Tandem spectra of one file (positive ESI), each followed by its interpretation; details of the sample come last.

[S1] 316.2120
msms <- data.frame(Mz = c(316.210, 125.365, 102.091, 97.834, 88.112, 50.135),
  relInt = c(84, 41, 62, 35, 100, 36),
  annotation = c("precursor", NA, "C5H12NO+", NA, "C5H14N+", NA))
Call: Ion formula C16H30NO5+; adduct and structure open. This scan alone may not settle the call. Estimated probability 0.91. The spectrum may be mixed. Retention time: 18.5 min. CE 30.

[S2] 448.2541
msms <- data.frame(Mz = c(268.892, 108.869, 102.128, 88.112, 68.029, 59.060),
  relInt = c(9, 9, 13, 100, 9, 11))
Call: By mass alone: 88.112 C5H14N+, 59.060 C2H7N2+. The spectrum may be mixed. Retention time: 18.5 min. CE 30.

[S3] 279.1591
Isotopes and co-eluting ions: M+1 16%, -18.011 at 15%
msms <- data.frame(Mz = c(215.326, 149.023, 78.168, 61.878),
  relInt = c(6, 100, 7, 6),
  annotation = c(NA, "C8H5O3+ loss of C8H18O", NA, NA))
Call: Ion formula C16H23O4+; adduct and structure open. This scan alone may not settle the call. Estimated probability 0.97. Retention time: 18.6 min. CE 30.
Possible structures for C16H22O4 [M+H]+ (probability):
- Dibutyl phthalate, CCCCOC(=O)c1ccccc1C(=O)OCCCC, p=23%
- Diisobutyl phthalate, CC(C)COC(=O)c1ccccc1C(=O)OCC(C)C, p=5%
- Octyl hydrogen phthalate, CCCCCCCCOC(=O)c1ccccc1C(=O)O, p=4%
- other, p=68%

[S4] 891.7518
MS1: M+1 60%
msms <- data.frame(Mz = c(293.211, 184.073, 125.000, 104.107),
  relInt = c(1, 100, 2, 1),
  annotation = c(NA, "C5H15NO4P+", NA, NA))
Call: Best ion formula, uncertain: C50H104N2O8P+. Estimated probability 0.65. Retention time: 18.6 min. CE 30.

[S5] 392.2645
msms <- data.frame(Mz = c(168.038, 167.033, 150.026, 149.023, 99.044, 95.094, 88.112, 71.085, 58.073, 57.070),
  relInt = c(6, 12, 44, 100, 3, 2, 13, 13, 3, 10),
  annotation = c(NA, "C8H7O4+", NA, "C8H5O3+", NA, NA, "C5H14N+", "C5H11+", NA, "C4H9+"))
Call: Best ion formula, uncertain: C19H38NO7+. This ion alone may not settle the call. Estimated probability 0.77. The spectrum may be mixed. Retention time: 18.6 min. CE 30.

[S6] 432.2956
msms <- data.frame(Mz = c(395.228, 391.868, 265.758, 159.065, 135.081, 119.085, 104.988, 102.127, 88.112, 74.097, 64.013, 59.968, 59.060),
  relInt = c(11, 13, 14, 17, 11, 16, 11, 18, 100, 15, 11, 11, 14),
  annotation = c(NA, NA, NA, "C7H11O4+", "C9H11O+", "C9H11+", NA, "C6H16N+", "C5H14N+", "C4H12N+", NA, NA, NA))
Call: Best ion formula, uncertain: C22H42NO7+. Estimated probability 0.72. The spectrum may be mixed. Retention time: 18.6 min. CE 30.
Possible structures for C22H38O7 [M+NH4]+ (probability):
- Ascorbyl palmitate, CCCCCCCCCCCCCCCC(=O)OCC(O)C1OC(=O)C(O)=C1O, p=14%
- other, p=86%

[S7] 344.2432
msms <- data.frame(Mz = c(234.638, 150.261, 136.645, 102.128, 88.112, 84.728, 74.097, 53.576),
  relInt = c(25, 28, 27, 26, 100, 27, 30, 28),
  annotation = c(NA, NA, NA, "C6H16N+", "C5H14N+", NA, "C4H12N+", NA))
Call: Best ion formula, uncertain: C18H34NO5+. Estimated probability 0.67. The spectrum may be mixed. Retention time: 18.6 min. CE 30.

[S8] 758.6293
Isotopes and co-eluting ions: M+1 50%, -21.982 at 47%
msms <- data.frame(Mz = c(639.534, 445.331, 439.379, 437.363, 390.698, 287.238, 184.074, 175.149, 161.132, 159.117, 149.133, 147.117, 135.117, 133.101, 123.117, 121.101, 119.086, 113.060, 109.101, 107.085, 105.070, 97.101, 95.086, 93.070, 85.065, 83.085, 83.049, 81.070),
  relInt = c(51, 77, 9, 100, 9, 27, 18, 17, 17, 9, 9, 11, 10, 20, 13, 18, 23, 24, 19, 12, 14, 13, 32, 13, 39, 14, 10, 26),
  annotation = c("C42H71O4+ loss of C5H13NO2", "C28H45O4+", "C27H51O4+", "C27H49O4+", NA, NA, NA, "C13H19+", "C12H17+", "C12H15+", "C11H17+", "C11H15+", "C10H15+", "C10H13+", "C9H15+", "C9H13+", "C9H11+", "C6H9O2+", "C8H13+", "C8H11+", "C8H9+", "C7H13+", "C7H11+", "C7H9+", "C5H9O+", "C6H11+", "C5H7O+", "C6H9+"))
Call: C47H84NO6+; most likely C47H80O6 as [M+NH4]+. No structure assigned. Likely class: Glycerolipids. Estimated probability 0.82. Retention time: 18.6 min. CE 30.

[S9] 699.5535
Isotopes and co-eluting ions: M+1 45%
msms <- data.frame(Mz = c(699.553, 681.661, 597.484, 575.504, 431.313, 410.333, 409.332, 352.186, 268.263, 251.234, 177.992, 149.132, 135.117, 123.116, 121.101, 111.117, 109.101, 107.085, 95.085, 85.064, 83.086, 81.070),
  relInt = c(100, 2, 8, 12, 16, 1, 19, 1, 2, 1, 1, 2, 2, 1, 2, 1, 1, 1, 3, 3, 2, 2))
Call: Best ion formula, uncertain: C42H76NaO6+. Retention time: 18.6 min. CE 30.

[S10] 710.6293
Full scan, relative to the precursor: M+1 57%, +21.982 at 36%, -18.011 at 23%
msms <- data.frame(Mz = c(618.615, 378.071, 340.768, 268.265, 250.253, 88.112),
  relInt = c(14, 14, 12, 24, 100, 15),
  annotation = c(NA, NA, NA, NA, "C17H32N+", NA))
Call: Best ion formula, uncertain: C43H84NO6+. This scan alone may not settle the call. Estimated probability 0.74. Retention time: 18.6 min. CE 30.

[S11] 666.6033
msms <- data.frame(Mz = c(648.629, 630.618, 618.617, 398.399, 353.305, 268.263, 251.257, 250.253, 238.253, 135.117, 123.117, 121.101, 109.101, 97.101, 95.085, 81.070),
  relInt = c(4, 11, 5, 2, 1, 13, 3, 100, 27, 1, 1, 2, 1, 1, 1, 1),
  annotation = c(NA, NA, NA, NA, NA, "C17H34NO+", NA, "C17H32N+", "C16H32N+", NA, NA, NA, NA, NA, NA, NA))
Call: Best ion formula, uncertain: C41H80NO5+. Estimated probability 0.64. The spectrum may be mixed. Retention time: 18.6 min. CE 30.
Possible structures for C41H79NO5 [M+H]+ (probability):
- CCCCCCCCCCCCC=CC(O)C(CO)NC(=O)CCCCCCCCCCCOC(=O)CCCCCCCCCCC (in silico), p=7%
- CCCCCCCCCCCCC=CC(O)C(CO)NC(=O)CCCCCCCCCCCCCOC(=O)CCCCCCCCC (in silico), p=3%
- other, p=90%

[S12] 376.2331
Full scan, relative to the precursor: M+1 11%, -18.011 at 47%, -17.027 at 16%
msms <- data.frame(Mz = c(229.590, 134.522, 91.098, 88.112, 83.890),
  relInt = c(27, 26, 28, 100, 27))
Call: Best ion formula, uncertain: C18H34NO7+. This scan alone may not settle the call. Much of the strong signal is not assigned to this ion. Retention time: 18.6 min. CE 30.

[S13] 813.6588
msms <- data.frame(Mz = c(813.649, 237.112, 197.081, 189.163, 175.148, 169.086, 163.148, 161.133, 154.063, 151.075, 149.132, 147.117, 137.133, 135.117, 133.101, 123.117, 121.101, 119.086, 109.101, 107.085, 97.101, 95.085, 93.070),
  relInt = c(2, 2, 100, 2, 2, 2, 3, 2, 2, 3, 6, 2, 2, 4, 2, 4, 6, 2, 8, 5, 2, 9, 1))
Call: By mass alone: 149.132 C11H17+, 121.101 C9H13+, 109.101 C8H13+, 95.085 C7H11+. Retention time: 18.6 min. CE 30.

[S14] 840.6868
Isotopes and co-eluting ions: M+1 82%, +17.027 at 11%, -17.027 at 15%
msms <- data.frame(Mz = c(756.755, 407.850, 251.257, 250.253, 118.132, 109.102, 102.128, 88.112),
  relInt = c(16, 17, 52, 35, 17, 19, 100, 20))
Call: By mass alone: 102.128 C6H16N+, 88.112 C5H14N+. Retention time: 18.6 min. CE 30.

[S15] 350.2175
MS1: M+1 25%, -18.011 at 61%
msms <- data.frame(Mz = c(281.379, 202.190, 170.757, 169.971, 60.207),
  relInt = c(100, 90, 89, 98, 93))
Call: Ion formula C16H32NO7+; adduct and structure open. This scan alone may not settle the call. Much of the strong signal is not assigned to this ion. Retention time: 18.6 min. CE 30.

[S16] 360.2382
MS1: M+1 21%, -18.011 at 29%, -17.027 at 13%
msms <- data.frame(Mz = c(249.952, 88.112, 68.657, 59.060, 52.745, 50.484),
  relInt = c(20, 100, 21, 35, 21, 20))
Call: Best ion formula, uncertain: C18H34NO6+. This scan alone may not settle the call. Much of the strong signal is not assigned to this ion. Retention time: 18.6 min. CE 30.

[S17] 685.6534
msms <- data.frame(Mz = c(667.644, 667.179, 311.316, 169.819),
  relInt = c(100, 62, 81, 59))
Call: Best ion formula, uncertain: C42H86NO5+. What was isolated is the M+1 isotope of that ion. The spectrum may be mixed. Retention time: 18.6 min. CE 30.

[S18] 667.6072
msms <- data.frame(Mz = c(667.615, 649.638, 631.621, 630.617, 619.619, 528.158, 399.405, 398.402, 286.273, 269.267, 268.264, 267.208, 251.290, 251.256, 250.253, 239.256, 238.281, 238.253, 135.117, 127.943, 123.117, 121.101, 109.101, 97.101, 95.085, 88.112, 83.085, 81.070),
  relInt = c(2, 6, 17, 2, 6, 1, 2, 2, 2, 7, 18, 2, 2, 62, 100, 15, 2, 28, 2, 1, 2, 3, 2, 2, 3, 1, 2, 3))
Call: Best ion formula, uncertain: C41H80NO5+. What was isolated is the M+1 isotope of that ion. Estimated probability 0.73. The spectrum may be mixed. Retention time: 18.6 min. CE 30.

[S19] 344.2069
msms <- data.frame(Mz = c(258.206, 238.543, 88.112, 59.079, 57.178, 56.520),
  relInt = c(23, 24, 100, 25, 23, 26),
  annotation = c("C14H28NO3+ loss of C3H2O3", NA, "C5H14N+", NA, NA, NA))
Call: Best ion formula, uncertain: C17H30NO6+. This ion alone may not settle the call. Estimated probability 0.72. The spectrum may be mixed. Retention time: 18.6 min. CE 30.

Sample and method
Species: Caenorhabditis elegans
MS platform: Thermo Orbitrap ID-X Tribrid
Sample metadata: method: positive mode lipidomics, C18; time: day 1 adult; medium: NGM plates with OP50, 51 mM NaCl; material: whole worms (day 1 adults); genotype: wild type; sample source: C.Elegans tissue
Project: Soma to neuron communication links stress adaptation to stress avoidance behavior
